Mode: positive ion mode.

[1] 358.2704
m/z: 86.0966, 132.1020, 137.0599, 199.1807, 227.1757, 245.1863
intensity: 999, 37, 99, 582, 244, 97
annotation: C5H12N+, -, C8H9O2+, C11H23N2O+, C12H23N2O2+, C12H25N2O3+
Assignment: Likely formula C18H35N3O4 ([M+H]+, ion C18H36N3O4+). Observed at 2.4 min.
Ranked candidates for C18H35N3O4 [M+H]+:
Leu-leu-leu, CC(C)CC(N)C(=O)NC(CC(C)C)C(=O)NC(CC(C)C)C(=O)O 15%
Ile-Ile-Ile, CCC(C)C(N)C(=O)NC(C(=O)NC(C(=O)O)C(C)CC)C(C)CC 4%
none of these 81%

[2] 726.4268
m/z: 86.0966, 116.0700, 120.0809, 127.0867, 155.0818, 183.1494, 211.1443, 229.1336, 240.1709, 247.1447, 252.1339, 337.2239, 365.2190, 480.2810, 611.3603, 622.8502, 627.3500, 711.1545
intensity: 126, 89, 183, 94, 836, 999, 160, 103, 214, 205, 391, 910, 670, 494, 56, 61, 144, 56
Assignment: Small ions: 155.0818 C7H11N2O2+, 127.0867 C6H11N2O+, 120.0809 C8H10N+, 116.0700 C5H10NO2+, 86.0966 C5H12N+. Commonly read as 120.0809 (phenylalanine immonium), though other structures fit. Observed at 2.4 min.

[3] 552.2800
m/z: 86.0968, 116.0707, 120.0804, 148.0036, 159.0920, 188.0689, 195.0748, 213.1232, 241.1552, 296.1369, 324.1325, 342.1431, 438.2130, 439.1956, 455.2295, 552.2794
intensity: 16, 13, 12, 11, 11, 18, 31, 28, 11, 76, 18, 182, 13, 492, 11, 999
annotation: -, -, -, -, -, -, C7H12N2NaO3+, C10H17N2O3+, -, -, -, C16H21N3NaO4+, -, C21H28N4NaO5+, -, C27H39N5NaO6+ precursor
Assignment: Tentatively CC(C)CC(NC(=O)C1CCCN1C(=O)C(Cc1ccccc1)NC(=O)C1CCCN1C(=O)CN)C(=O)O or a related isomer (C27H39N5O6, [M+Na]+). Observed at 2.4 min.
Ranked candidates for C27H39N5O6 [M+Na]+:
CCC(C)C(NC(=O)C1CCCN1C(=O)C(Cc1ccccc1)NC(=O)C1CCCN1C(=O)CN)C(=O)O 30%
CC(C)CC(NC(=O)C1CCCN1C(=O)C(Cc1ccccc1)NC(=O)C1CCCN1C(=O)CN)C(=O)O 19%
none of these 51%

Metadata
Sample origin: Mus musculus
Mass spectrometer: Q Exactive
Run details: material: feces
Title: IHCair BSH mouse fecal QE
Accession: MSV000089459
